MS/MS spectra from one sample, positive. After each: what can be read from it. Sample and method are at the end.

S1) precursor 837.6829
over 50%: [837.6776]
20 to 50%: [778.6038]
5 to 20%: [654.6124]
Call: Likely the lipid SM 42:1;O2 (C47H95N2O6P, [M+Na]+). Confidence 0.86. Eluted at 517 s.
Assigned peaks: 778.6038 = C44H86NNaO6P+ (loss of C3H9N) | 837.6776 = C47H95N2NaO6P+ (precursor)

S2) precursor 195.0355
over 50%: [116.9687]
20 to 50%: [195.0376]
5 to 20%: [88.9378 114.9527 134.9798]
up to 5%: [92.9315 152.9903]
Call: Reads as inorganic or metal-containing ion. Confidence 0.80. Eluted at 521 s.

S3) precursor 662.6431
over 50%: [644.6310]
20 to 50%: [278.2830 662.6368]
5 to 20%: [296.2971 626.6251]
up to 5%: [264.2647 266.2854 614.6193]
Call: A weak lead: Cer 43:2;O2, C43H83NO3, [M+H]+. Confidence 0.59. Eluted at 522 s.
Assigned peaks: 278.2830 = C19H36N+ | 296.2971 = C19H38NO+ | 626.6251 = C43H80NO+ (loss of 2 H2O) | 644.6310 = C43H82NO2+ (loss of H2O)

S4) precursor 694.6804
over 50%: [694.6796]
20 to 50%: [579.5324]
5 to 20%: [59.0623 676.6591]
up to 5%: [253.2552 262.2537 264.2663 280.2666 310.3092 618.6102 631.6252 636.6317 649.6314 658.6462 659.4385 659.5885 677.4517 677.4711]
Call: Reads as inorganic or metal-containing ion. Confidence 0.80. Eluted at 522 s.

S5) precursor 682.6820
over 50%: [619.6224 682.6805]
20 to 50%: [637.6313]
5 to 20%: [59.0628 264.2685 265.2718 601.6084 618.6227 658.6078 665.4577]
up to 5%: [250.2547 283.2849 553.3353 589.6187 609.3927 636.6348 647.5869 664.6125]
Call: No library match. Tentative formulas, best first: C47H88NO+ (score 0.49, explains 44%). Eluted at 525 s.

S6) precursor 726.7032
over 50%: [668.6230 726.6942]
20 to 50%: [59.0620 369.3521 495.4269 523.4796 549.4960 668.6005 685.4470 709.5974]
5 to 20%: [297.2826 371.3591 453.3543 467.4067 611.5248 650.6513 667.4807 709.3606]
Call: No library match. Formula: undetermined. Small ions: 59.0620 C2H7N2+. Eluted at 527 s.

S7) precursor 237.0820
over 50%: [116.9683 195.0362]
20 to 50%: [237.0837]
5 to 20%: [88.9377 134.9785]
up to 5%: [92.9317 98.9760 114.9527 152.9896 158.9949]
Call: Likely calcium adduct ion: CaC8H21O3S+. Confidence 0.93. Eluted at 531 s.

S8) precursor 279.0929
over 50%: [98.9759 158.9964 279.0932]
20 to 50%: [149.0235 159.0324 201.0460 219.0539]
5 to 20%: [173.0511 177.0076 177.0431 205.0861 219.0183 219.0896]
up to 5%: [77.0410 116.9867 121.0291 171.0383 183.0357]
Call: Composition C18H16OP+; not identified further. Some main peaks are unassigned, so the spectrum may be mixed. Eluted at 532 s.

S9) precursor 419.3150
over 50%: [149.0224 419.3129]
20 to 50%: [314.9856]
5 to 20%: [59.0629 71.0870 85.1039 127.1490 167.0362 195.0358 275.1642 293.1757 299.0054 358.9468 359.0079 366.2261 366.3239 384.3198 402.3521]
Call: Tentatively Diisononyl phthalate, CC(C)CCCCCCOC(=O)c1ccccc1C(=O)OCCCCCCC(C)C or a related isomer (C26H42O4, [M+H]+). Class: Benzene and substituted derivatives. A better scan would help confirm this. Confidence 0.50. Eluted at 533 s.
Structure candidates for C26H42O4 [M+H]+, most likely first: 0.50 Diisononyl phthalate, CC(C)CCCCCCOC(=O)c1ccccc1C(=O)OCCCCCCC(C)C | 0.06 Bis(3,5,5-trimethylhexyl) phthalate, CC(CCOC(=O)c1ccccc1C(=O)OCCC(C)CC(C)(C)C)CC(C)(C)C | 0.03 Dinonyl phthalate, CCCCCCCCCOC(=O)c1ccccc1C(=O)OCCCCCCCCC | 0.41 other
Assigned peaks: 71.0870 = C5H11+ | 127.1490 = C9H19+ | 149.0224 = C8H5O3+ | 275.1642 = C17H23O3+ | 293.1757 = C17H25O4+ | 419.3129 = C26H43O4+ (precursor)

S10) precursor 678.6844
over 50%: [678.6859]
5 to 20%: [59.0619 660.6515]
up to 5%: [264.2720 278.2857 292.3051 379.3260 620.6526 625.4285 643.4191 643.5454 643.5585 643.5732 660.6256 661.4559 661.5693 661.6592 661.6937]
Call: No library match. Formula: undetermined. Precursor loses NH3 to 661.6592. Small ions: 59.0619 C2H7N2+. Eluted at 534 s.

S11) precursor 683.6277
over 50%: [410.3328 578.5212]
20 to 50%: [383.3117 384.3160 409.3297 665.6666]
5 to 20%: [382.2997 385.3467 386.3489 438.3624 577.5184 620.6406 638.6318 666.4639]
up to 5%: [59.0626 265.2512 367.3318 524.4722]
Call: Composition C41H83N2O5+; not identified further. Another ion of the same compound would help confirm this. Eluted at 537 s.

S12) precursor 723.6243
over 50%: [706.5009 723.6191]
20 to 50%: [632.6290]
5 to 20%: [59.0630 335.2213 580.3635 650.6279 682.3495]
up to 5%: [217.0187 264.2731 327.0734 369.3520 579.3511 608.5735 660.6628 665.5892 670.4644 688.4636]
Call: Best ion formula, uncertain: C43H83N2O6+. Another ion of the same compound would help confirm this. Eluted at 538 s.

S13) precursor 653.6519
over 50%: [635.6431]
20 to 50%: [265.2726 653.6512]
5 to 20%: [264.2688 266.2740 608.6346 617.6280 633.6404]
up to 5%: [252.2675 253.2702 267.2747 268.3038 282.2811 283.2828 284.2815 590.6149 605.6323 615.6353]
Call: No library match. Tentative formulas, best first: C41H85N2O3+ (score 0.90, explains 63%). If right, neutral C41H84N2O3, [M+H]+. Under C41H85N2O3+: peaks explained: 635.6431 C41H83N2O2+, 608.6346 C40H82NO2+, 264.2688 C18H34N+. Precursor loses H2O to 635.6431. Eluted at 539 s.

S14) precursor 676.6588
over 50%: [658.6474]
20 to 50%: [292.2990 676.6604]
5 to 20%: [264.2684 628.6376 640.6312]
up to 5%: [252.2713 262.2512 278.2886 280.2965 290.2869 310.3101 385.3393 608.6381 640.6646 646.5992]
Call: A weak lead: Cer 44:2;O2, C44H85NO3, [M+H]+. Confidence 0.57. Eluted at 539 s.
Assigned peaks: 264.2684 = C18H34N+ | 292.2990 = C20H38N+ | 628.6376 = C43H82NO+ (loss of CH4O2) | 658.6474 = C44H84NO2+ (loss of H2O) | 676.6604 = C44H86NO3+ (precursor)

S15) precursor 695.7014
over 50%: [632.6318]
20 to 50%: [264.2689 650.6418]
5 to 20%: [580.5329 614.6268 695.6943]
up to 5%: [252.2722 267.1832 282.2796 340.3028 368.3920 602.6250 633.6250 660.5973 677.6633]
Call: Best ion formula, uncertain: C44H91N2O3+. Confidence 0.69. Eluted at 539 s.
Assigned peaks: 264.2689 = C18H34N+ | 282.2796 = C18H36NO+ | 614.6268 = C42H80NO+ (loss of C2H11NO2) | 632.6318 = C42H82NO2+ (loss of C2H9NO) | 650.6418 = C42H84NO3+ (loss of C2H7N)

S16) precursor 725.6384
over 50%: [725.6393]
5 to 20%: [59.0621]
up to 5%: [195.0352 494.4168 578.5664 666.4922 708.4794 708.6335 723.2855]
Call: Composition C43H85N2O6+; not identified further. Another ion of the same compound would help confirm this. Eluted at 553 s.

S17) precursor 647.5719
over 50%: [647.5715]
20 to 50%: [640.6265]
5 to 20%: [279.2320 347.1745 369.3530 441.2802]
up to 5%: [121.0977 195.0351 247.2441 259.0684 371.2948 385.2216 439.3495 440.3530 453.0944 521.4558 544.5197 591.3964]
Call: Composition C45H75O2+; not identified further. A better scan would help confirm this. Eluted at 557 s.

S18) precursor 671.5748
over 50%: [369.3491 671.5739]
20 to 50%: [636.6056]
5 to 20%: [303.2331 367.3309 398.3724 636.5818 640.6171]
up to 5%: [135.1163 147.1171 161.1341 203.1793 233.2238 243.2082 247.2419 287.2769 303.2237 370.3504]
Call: Likely the lipid CE 20:5 (C47H74O2, [M+H]+). A better scan would help confirm this. Confidence 0.75. Eluted at 558 s.
Assigned peaks: 303.2331 = C20H31O2+ | 369.3491 = C27H45+ | 671.5739 = C47H75O2+ (precursor)

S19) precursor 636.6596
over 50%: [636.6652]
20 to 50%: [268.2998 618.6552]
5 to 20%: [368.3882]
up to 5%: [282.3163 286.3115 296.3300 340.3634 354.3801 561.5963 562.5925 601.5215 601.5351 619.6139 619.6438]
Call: Tentatively N-[(2S,3R)-3-hydroxyoctadecan-2-yl]tetracosanamide, CCCCCCCCCCCCCCCCCCCCCCCC(=O)NC(C)C(O)CCCCCCCCCCCCCCC or a related isomer (C42H85NO2, [M+H]+). Confidence 0.52. Eluted at 559 s.
Structure candidates for C42H85NO2 [M+H]+, most likely first: 0.52 N-[(2S,3R)-3-hydroxyoctadecan-2-yl]tetracosanamide, CCCCCCCCCCCCCCCCCCCCCCCC(=O)NC(C)C(O)CCCCCCCCCCCCCCC | 0.05 N-(1-hydroxyoctadecan-2-yl)tetracosanamide, CCCCCCCCCCCCCCCCCCCCCCCC(=O)NC(CO)CCCCCCCCCCCCCCCC | 0.43 other
Assigned peaks: 268.2998 = C18H38N+ | 282.3163 = C19H40N+ | 286.3115 = C18H40NO+ | 296.3300 = C20H42N+ | 368.3882 = C24H50NO+ | 562.5925 = C38H76NO+ (loss of C4H10O) | 618.6552 = C42H84NO+ (loss of H2O) | 636.6652 = C42H86NO2+ (precursor)

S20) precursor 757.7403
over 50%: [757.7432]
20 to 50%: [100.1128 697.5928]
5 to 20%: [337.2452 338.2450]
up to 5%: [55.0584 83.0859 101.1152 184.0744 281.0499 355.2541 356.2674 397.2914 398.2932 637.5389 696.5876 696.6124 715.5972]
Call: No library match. Formula: undetermined. Small ions: 100.1128 C6H14N+, 83.0859 C6H11+. Eluted at 560 s.

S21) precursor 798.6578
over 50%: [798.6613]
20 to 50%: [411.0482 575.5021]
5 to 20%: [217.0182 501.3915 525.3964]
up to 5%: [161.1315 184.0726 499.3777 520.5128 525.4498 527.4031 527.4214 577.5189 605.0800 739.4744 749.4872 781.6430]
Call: Best ion formula, uncertain: C50H88NO6+. Eluted at 568 s.
Assigned peaks: 161.1315 = C12H17+ | 499.3777 = C32H51O4+ | 501.3915 = C32H53O4+ | 525.3964 = C34H53O4+ | 525.4498 = C32H61O5+ | 575.5021 = C37H67O4+ | 577.5189 = C37H69O4+ | 798.6613 = C50H88NO6+ (precursor)

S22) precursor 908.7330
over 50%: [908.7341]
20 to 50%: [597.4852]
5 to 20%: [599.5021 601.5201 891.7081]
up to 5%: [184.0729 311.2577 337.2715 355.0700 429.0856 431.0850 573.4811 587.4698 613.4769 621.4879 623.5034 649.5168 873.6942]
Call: C57H98NO7+; most likely C57H94O7 as [M+NH4]+. No structure assigned. Class: Glycerolipids. Confidence 0.97. Eluted at 569 s.
Assigned peaks: 337.2715 = C21H37O3+ | 587.4698 = C37H63O5+ | 597.4852 = C39H65O4+ | 599.5021 = C39H67O4+ | 601.5201 = C39H69O4+ | 621.4879 = C41H65O4+ | 623.5034 = C41H67O4+ | 873.6942 = C57H93O6+ (loss of H2O + NH3) | 891.7081 = C57H95O7+ (loss of NH3) | 908.7341 = C57H98NO7+ (precursor)

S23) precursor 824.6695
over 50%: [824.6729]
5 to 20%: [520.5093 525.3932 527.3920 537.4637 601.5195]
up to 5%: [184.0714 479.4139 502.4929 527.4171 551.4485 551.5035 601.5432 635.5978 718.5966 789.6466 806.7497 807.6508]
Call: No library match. Formula: undetermined. Precursor loses NH3 to 807.6508. Eluted at 571 s.

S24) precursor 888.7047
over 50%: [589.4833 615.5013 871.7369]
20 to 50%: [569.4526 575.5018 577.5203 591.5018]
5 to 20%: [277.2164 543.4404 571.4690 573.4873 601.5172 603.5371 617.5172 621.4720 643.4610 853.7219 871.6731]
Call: Composition C57H94NO6+; not identified further. Class: Glycerolipids. Confidence 0.98. Eluted at 571 s.
Assigned peaks: 277.2164 = C18H29O2+ | 543.4404 = C35H59O4+ | 569.4526 = C37H61O4+ | 571.4690 = C37H63O4+ | 573.4873 = C37H65O4+ | 575.5018 = C37H67O4+ | 577.5203 = C37H69O4+ | 589.4833 = C37H65O5+ | 591.5018 = C37H67O5+ | 601.5172 = C39H69O4+ | 603.5371 = C39H71O4+ | 615.5013 = C39H67O5+ | 617.5172 = C39H69O5+

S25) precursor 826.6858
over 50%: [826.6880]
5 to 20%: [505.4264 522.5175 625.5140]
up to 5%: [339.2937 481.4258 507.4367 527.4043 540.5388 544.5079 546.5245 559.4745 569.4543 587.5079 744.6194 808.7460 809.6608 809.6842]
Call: Best ion formula, uncertain: C52H92NO6+. Confidence 0.76. Eluted at 575 s.
Assigned peaks: 481.4258 = C30H57O4+ | 505.4264 = C32H57O4+ | 540.5388 = C34H70NO3+ | 544.5079 = C36H66NO2+ | 546.5245 = C36H68NO2+ | 559.4745 = C36H63O4+ | 569.4543 = C37H61O4+ | 587.5079 = C38H67O4+ | 744.6194 = C46H82NO6+ (loss of C6H10) | 809.6608 = C52H89O6+ (loss of NH3) | 826.6880 = C52H92NO6+ (precursor)

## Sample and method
Method: positive mode
Run type: pooled QC
Project: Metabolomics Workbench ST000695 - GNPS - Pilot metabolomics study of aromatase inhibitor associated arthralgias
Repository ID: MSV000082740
